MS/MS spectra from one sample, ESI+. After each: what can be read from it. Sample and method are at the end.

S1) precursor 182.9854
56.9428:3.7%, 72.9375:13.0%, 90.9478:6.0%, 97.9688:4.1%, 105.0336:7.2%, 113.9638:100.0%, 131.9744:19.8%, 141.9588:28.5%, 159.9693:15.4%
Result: Likely inorganic or metal-containing ion. Retention time: 49 s.

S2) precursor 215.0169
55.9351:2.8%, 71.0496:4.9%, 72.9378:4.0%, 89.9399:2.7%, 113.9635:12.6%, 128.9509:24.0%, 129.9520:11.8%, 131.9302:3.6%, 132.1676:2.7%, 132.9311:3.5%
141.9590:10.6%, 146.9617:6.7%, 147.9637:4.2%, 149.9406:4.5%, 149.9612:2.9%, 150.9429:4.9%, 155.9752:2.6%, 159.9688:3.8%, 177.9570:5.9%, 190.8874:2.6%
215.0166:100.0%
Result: Composition C6H8NaO7+; not identified further. Another ion of the same compound would help confirm this. Retention time: 48 s.

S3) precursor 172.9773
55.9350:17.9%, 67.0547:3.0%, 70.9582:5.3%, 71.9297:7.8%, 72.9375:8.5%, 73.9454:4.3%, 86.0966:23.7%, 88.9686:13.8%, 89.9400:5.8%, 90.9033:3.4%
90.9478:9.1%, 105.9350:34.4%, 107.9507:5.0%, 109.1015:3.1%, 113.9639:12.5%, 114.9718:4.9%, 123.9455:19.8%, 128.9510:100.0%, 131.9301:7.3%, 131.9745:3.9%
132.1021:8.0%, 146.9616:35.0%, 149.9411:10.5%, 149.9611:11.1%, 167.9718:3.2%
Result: Likely inorganic or metal-containing ion. Retention time: 52 s.

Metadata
Acquired on: Q Exactive
Material: Fries
Method: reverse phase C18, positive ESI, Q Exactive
Extract: methanol-water 4:1
Title: Burger ingredients common human diet
